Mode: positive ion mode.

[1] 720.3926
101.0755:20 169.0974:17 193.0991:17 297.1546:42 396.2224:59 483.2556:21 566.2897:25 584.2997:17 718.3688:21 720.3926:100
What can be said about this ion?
Small ions: 169.0974 C8H13N2O2+. Formula: undetermined. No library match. Retention time: 206 s.

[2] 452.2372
100.0802:42 110.0716:8[C5H8N3+] 120.0839:30 143.1201:10 146.0832:100[C9H10N2+•] 156.0678:9 159.0948:9 175.1189:8 213.1604:11[C11H21N2O2+] 259.1659:10[C12H23N2O4+]
Identity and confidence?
Tentative composition C22H34N3O7+. This scan alone may not settle the call. Retention time: 215 s.

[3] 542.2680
86.1016:29 110.0753:28 120.0858:29 129.1060:28 136.0790:55 157.1352:38 185.1288:30[C9H17N2O2+] 187.1434:29[C9H19N2O2+] 218.1020:36[C9H16NO5+] 236.1127:100[C9H18NO6+]
Best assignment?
C25H40N3O10+; most likely C25H39N3O10 as [M+H]+. No structure assigned. This scan alone may not settle the call. Retention time: 207 s.
Ranked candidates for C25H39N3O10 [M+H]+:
CC(C)CC(NC(=O)C(NCC(=O)C(O)C(O)C(O)CO)C(C)O)C(=O)NC(Cc1ccccc1)C(=O)O (in silico): 0.15
not listed: 0.85

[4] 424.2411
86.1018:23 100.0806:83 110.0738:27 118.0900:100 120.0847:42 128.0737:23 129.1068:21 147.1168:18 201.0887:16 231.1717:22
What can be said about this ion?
Small ions: 147.1168 C11H15+. Formula: undetermined. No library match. Retention time: 211 s.

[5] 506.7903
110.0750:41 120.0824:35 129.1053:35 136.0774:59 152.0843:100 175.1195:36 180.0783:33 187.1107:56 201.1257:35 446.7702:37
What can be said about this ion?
Formula: undetermined. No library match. Retention time: 204 s.

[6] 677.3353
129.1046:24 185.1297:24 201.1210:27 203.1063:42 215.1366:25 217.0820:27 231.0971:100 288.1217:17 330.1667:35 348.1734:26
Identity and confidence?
Formula: undetermined. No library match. Retention time: 196 s.

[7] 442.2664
107.0531:19 110.0761:6 136.0796:6 149.0633:5 187.1456:11 205.1349:16 206.1180:100[C12H16NO2+] 207.1204:13 220.1339:7[C13H18NO2+] 277.1916:7[C16H25N2O2+]
Identity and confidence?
Tentative composition C25H36N3O4+. This scan alone may not settle the call. Retention time: 206 s.

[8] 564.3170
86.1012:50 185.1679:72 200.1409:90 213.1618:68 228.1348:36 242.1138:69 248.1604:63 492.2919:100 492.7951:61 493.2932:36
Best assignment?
Formula: undetermined. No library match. Retention time: 209 s.

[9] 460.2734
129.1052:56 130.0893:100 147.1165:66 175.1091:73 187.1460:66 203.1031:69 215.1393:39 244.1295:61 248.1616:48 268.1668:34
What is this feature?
Small ions: 147.1165 C11H15+. Formula: undetermined. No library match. Retention time: 191 s.

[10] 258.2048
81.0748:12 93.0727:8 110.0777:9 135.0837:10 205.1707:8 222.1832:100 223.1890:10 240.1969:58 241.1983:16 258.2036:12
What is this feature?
C14H28NO3+; most likely C14H27NO3 as [M+H]+. No structure assigned. Retention time: 199 s.

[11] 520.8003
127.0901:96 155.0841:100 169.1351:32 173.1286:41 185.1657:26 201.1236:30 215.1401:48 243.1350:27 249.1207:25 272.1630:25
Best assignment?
Formula: undetermined. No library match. Retention time: 207 s.

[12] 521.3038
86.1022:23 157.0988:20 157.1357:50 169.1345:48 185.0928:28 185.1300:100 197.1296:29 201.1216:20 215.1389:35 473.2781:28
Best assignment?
Small ions: 169.1345 C9H17N2O+. Formula: undetermined. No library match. Retention time: 199 s.

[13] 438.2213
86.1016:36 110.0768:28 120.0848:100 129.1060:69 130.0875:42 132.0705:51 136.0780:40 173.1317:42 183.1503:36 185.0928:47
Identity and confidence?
Formula: undetermined. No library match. Retention time: 214 s.

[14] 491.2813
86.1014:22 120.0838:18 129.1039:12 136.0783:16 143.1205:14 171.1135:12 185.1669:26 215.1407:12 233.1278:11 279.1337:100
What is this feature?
Formula: undetermined. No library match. Retention time: 197 s.

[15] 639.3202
116.0734:13 120.0843:14 215.1391:13[C10H19N2O3+] 236.1130:100[C9H18NO6+] 263.1390:57[C14H19N2O3+] 295.1645:13[C15H23N2O4+] 313.1759:20[C15H25N2O5+] 331.1839:17[C10H27N4O8+] 349.1958:46[C27H25+] 377.1898:21[C11H29N4O10+]
Identity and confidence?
C30H47N4O11+; most likely C30H46N4O11 as [M+H]+. No structure assigned. Likely class: Carboxylic acids and derivatives. Retention time: 216 s.
Ranked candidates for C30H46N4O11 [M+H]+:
CC(C)CC(NC(=O)C(NCC(=O)C(O)C(O)C(O)CO)C(C)O)C(=O)NC(Cc1ccccc1)C(=O)N1CCCC1C(=O)O (in silico): 0.09
CCC(C)C(NC(=O)C(NCC(=O)C(O)C(O)C(O)CO)C(C)O)C(=O)NC(Cc1ccccc1)C(=O)N1CCCC1C(=O)O (in silico): 0.09
not listed: 0.82

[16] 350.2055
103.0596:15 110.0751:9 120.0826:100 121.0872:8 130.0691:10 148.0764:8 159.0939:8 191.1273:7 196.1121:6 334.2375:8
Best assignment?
C18H28N3O4+; most likely C18H27N3O4 as [M+H]+. No structure assigned. Some main peaks are unassigned, so the spectrum may be mixed. Retention time: 218 s.

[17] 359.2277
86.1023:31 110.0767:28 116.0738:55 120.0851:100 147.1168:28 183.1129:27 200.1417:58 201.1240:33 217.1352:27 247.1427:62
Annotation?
Tentative composition C16H31N4O5+. This scan alone may not settle the call. Retention time: 199 s.

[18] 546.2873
127.0893:58 136.0781:43 155.0824:100[C7H11N2O2+] 169.0991:37 198.1249:35 201.1222:47 226.1176:91 229.1553:37[C11H21N2O3+] 258.1450:33[C11H20N3O4+] 361.1877:36[C18H25N4O4+]
Which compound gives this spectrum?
Tentative composition C25H41N5NaO7+. Another ion of the same compound would help confirm this. Retention time: 197 s.

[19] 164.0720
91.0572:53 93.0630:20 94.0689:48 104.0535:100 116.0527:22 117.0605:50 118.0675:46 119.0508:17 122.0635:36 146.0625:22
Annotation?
Losses from the precursor: H2O to 146.0625, C2H2O to 122.0635, CH3NO to 119.0508, CH2O2 to 118.0675. Formula: undetermined. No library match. Retention time: 200 s.

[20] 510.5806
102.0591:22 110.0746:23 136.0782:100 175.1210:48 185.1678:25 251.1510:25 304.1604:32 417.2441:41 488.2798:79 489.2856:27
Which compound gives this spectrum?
Formula: undetermined. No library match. Retention time: 192 s.

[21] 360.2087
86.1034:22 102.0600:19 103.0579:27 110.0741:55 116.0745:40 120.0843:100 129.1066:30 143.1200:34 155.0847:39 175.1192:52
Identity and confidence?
Formula: undetermined. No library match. Retention time: 189 s.

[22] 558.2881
86.1015:29 173.0954:23 173.1311:26 175.1200:33 201.1240:100[C9H17N2O3+] 215.1399:34[C10H19N2O3+] 219.0797:22[C14H9N3+•] 229.1166:90[C8H18N2NaO4+] 243.1325:22[C9H20N2NaO4+] 342.2023:24[C16H28N3O5+]
Identity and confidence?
Tentative composition C26H41N5NaO7+. The call may need more than this one scan. Retention time: 194 s.

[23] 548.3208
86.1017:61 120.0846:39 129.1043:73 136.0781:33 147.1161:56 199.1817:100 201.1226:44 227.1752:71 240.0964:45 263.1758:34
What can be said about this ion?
Tentative composition C27H50NO8S+. The call may need more than this one scan. Some main peaks are unassigned, so the spectrum may be mixed. Retention time: 202 s.

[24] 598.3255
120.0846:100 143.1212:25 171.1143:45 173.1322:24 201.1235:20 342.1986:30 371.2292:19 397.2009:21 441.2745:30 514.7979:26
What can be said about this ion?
Small ions: 173.1322 C13H17+. Formula: undetermined. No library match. Retention time: 214 s.

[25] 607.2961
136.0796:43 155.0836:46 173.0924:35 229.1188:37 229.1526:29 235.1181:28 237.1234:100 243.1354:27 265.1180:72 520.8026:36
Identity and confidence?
Small ions: 173.0924 C7H13N2O3+. Formula: undetermined. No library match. Retention time: 212 s.

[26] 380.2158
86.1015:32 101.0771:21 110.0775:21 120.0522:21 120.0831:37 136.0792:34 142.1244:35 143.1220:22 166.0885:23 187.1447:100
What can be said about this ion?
Composition C19H30N3O5+; not identified further. Some main peaks are unassigned, so the spectrum may be mixed. Retention time: 211 s.

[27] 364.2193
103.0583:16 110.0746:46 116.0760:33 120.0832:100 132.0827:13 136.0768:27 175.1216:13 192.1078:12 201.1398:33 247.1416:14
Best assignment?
Tentative composition C17H31N3NaO4+. Another ion of the same compound would help confirm this. Some main peaks are unassigned, so the spectrum may be mixed. Retention time: 208 s.

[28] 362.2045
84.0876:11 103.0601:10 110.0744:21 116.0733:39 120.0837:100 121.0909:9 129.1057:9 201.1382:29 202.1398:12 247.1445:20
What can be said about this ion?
Tentative composition C19H28N3O4+. This scan alone may not settle the call. Some main peaks are unassigned, so the spectrum may be mixed. Retention time: 200 s.

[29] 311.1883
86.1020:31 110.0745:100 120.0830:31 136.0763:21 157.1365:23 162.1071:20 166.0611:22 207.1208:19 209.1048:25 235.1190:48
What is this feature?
Small ions: 136.0763 C8H10NO+. Commonly read as 136.0763 (tyrosine immonium), though other structures fit. Formula: undetermined. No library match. Retention time: 194 s.

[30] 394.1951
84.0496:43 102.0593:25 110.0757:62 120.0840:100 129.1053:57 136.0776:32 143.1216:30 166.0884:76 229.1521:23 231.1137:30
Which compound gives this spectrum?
Composition C19H28N3O6+; not identified further. Some main peaks are unassigned, so the spectrum may be mixed. Retention time: 197 s.

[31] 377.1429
110.0756:14 120.0837:9 136.0837:10 172.0880:32[C10H10N3+] 198.0671:10[C11H8N3O+] 200.0822:11[C11H10N3O+] 216.0771:24[C11H10N3O2+] 243.0883:100[C12H11N4O2+ (piece *n1c2nc(=O)[nH]c(=O)c-2nc2cc(C)c(C)cc21)] 244.0891:14 377.1449:10[C17H21N4O6+ precursor]
Annotation?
[M+H]+ of C17H20N4O6, probably Riboflavin, Cc1cc2nc3c(=O)[nH]c(=O)nc-3n(CC(O)C(O)C(O)CO)c2cc1C. Likely class: Pteridines and derivatives. Retention time: 191 s.
Ranked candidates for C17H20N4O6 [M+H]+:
Riboflavin, Cc1cc2nc3c(=O)[nH]c(=O)nc-3n(CC(O)C(O)C(O)CO)c2cc1C: 0.86
not listed: 0.14

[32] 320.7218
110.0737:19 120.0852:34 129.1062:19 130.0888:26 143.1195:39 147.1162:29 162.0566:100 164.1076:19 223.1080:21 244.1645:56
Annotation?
Formula: undetermined. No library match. Retention time: 191 s.

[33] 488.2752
120.0851:33 136.0779:42 183.1496:41[C10H19N2O+] 201.1247:100[C9H17N2O3+] 211.1440:50[C11H19N2O2+] 229.1578:29[C14H19N3+•] 242.1525:51 243.1353:61[C11H19N2O4+] 244.0965:29[C14H14NO3+] 260.1571:34[C20H20+•]
Which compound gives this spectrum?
Tentative composition C26H38N3O6+. This scan alone may not settle the call. Retention time: 209 s.

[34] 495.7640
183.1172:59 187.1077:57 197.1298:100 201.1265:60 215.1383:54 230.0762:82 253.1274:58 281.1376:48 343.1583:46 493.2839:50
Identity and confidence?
Formula: undetermined. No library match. Retention time: 197 s.

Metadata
Organism or sample type: Mus musculus
Mass spectrometer: maXis 4G
Run details: extract: methanol-water (7:3); treatment: taurocholic acid gavage; material: caecum
Dataset: Bile acids gavage experiment
